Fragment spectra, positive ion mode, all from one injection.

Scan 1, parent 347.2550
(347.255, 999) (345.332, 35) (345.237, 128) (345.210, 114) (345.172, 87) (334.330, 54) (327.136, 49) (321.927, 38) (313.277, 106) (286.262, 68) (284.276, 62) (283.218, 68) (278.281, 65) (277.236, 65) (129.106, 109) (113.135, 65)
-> Ion formula probably C20H36NaO3+. This ion alone may not settle the call. It comes off at 9.4 min.

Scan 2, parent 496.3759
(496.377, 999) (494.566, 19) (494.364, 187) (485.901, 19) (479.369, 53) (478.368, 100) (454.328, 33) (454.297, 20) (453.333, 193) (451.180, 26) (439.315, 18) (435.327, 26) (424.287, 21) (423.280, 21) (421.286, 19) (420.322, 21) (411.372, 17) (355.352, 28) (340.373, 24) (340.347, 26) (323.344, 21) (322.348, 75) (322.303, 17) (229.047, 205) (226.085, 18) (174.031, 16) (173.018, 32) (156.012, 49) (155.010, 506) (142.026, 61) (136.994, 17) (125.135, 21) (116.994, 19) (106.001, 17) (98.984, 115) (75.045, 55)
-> Ion formula probably C25H55NO6P+. (p = 0.62). It comes off at 9.5 min.
Annotated peaks: 496.377 C25H55NO6P+ precursor | 454.328 C22H49NO6P+ loss of C3H6 | 453.333 C23H50O6P+ loss of C2H5N | 420.322 C22H47NO4P+ loss of C3H8O2 | 155.010 C3H8O5P+ | 142.026 C2H9NO4P+ | 98.984 H4O4P+

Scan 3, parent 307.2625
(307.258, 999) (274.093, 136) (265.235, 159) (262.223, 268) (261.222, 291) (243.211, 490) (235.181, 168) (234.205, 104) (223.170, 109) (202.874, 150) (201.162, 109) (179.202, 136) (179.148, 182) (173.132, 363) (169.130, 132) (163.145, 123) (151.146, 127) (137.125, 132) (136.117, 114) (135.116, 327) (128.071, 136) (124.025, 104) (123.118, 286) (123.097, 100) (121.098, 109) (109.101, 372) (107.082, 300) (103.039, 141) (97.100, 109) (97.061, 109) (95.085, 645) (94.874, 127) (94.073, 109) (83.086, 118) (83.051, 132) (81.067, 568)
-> By mass alone: 135.116 C10H15+, 109.101 C8H13+, 103.039 C4H7O3+, 95.085 C7H11+. No confident formula. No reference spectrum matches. It comes off at 9.4 min.

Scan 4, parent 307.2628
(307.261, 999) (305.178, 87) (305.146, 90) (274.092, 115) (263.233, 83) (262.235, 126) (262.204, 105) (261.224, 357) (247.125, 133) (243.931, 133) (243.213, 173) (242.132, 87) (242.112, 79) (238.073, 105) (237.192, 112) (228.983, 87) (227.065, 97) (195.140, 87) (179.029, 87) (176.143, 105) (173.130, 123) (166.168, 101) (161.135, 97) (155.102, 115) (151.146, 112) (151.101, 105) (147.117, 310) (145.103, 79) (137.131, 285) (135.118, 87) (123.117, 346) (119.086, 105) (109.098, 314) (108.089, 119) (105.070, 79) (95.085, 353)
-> The ion is C20H35O2+. It comes off at 9.4 min.

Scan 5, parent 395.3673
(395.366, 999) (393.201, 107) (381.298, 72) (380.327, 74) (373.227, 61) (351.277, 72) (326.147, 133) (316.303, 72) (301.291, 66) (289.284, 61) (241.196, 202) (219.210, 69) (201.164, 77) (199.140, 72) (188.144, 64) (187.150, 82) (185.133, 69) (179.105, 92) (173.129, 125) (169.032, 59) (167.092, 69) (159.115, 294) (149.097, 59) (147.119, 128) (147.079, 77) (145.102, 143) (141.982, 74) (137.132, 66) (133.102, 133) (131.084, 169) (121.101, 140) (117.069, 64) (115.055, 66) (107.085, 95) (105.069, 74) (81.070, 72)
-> Ion formula probably C29H47+. A better scan would help confirm this. It comes off at 9.5 min.

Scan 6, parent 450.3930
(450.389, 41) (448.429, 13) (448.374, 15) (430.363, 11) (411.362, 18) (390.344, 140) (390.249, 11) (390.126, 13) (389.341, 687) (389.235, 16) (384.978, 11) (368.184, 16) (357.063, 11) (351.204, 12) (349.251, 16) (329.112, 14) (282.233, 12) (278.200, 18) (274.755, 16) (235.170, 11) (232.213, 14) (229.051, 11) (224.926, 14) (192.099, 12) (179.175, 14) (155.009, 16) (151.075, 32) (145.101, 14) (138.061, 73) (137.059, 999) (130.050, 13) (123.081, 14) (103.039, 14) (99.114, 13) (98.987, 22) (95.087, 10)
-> Candidate ion formulas, none certain: C28H52NO3+ (49% of fragment height). Top candidate: [M+H]+ of C28H51NO3. If C28H52NO3+: fragment formulas: 389.341 C26H45O2+, 137.059 C8H9O2+. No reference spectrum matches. It comes off at 9.5 min.

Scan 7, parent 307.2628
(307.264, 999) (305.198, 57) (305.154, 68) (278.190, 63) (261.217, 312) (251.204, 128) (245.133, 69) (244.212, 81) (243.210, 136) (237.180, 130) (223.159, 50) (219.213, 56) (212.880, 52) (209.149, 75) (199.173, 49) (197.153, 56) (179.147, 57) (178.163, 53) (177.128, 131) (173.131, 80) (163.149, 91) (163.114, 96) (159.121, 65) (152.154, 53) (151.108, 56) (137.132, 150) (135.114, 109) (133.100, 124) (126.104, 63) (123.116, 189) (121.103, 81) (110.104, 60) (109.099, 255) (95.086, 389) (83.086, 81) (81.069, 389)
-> The ion is C20H35O2+. A better scan would help confirm this. It comes off at 9.4 min.

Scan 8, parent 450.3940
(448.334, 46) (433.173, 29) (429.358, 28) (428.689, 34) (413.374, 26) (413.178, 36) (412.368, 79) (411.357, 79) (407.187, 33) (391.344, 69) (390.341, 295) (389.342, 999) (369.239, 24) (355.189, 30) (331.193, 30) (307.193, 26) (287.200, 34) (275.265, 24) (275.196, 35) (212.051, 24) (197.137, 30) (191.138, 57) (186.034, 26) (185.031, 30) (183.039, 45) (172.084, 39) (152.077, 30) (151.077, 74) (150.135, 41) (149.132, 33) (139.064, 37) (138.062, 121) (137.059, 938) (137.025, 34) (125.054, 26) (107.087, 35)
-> Candidate ion formulas, none certain: C28H52NO3+ (38% of fragment height). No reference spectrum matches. It comes off at 9.5 min.

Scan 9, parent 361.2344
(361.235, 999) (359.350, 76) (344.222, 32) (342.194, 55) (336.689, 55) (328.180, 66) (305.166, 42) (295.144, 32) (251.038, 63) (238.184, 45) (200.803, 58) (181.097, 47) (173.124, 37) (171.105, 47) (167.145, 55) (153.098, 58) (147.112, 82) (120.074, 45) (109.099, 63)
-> Ion formula probably C20H34NaO4+. This ion alone may not settle the call. It comes off at 9.5 min.

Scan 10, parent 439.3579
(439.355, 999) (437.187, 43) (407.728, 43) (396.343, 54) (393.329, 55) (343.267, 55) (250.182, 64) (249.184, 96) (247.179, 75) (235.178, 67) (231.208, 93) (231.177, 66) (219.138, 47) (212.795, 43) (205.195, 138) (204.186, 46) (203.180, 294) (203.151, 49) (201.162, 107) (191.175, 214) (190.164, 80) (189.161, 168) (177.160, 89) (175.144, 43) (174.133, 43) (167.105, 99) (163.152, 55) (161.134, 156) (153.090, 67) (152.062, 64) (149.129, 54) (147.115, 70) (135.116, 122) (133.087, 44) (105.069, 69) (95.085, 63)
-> Ion formula probably C30H47O2+. It comes off at 9.4 min.

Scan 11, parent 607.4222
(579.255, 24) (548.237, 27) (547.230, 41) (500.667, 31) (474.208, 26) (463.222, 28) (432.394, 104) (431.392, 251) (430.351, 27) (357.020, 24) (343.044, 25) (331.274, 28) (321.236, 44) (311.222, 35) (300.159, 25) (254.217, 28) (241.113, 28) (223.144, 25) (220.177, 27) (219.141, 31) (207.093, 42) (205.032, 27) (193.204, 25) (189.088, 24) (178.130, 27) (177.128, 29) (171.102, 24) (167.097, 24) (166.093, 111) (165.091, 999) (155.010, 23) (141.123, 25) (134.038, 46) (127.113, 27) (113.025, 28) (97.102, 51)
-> Losses from the precursor: C6H8O6 to 431.392. By mass alone: 165.091 C10H13O2+. No confident formula. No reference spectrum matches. It comes off at 9.4 min.

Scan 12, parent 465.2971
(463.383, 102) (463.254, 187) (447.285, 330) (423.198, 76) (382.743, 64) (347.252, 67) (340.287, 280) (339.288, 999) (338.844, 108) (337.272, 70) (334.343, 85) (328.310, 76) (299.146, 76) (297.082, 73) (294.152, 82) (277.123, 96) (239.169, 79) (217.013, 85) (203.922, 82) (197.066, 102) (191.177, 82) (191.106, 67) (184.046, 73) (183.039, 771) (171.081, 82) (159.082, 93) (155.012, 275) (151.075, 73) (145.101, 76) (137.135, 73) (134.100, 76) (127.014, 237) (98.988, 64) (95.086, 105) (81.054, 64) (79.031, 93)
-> C23H46O7P+; most likely C23H45O7P as [M+H]+. No structure assigned. It comes off at 9.4 min.

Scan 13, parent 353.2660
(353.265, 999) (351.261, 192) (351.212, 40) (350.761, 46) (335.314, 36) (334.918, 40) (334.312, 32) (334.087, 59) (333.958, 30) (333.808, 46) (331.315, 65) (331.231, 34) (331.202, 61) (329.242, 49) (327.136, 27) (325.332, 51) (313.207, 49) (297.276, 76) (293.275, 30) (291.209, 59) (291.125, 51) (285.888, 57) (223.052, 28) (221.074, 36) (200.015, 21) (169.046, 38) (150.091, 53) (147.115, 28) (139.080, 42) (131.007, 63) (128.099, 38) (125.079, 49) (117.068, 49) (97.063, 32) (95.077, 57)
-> The ion is C19H38NaO4+. This ion alone may not settle the call. It comes off at 9.5 min.

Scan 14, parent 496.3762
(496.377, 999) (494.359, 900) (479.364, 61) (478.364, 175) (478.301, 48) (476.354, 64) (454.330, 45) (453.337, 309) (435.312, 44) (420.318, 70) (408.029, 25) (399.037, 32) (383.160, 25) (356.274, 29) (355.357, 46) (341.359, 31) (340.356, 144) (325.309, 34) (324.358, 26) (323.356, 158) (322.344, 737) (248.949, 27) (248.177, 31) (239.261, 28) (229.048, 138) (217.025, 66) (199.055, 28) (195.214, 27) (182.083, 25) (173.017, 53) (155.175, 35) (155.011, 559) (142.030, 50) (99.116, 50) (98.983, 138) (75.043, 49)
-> Ion formula probably C25H55NO6P+. A better scan would help confirm this. It comes off at 9.5 min.

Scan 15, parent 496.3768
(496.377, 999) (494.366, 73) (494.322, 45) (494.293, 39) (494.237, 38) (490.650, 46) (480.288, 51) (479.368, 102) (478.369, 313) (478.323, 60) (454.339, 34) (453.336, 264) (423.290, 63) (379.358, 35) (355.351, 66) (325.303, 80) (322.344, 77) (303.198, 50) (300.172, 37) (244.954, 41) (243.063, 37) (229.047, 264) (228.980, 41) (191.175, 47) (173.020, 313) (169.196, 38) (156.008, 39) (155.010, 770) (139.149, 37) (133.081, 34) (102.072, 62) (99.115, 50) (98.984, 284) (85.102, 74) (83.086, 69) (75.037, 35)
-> Ion formula probably C25H55NO6P+. A better scan would help confirm this. (p = 0.81). It comes off at 9.5 min.
Annotated peaks: 496.377 C25H55NO6P+ precursor | 173.020 C3H10O6P+ | 155.010 C3H8O5P+ | 98.984 H4O4P+ | 85.102 C6H13+ | 83.086 C6H11+

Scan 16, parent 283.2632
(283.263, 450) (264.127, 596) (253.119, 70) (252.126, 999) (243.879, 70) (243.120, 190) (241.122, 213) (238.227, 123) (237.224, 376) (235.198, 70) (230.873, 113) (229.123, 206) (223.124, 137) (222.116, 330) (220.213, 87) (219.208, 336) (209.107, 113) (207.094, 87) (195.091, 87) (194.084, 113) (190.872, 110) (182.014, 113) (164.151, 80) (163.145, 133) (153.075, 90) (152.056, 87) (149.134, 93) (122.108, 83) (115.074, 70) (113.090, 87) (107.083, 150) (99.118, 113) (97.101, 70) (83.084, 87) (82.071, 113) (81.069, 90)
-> Ion formula probably C18H35O2+. Some main peaks are unassigned, so the spectrum may be mixed. It comes off at 9.5 min.

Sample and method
Sample origin: Mus musculus
Acquired on: maXis
Dataset: CalTech murine model autism study
MassIVE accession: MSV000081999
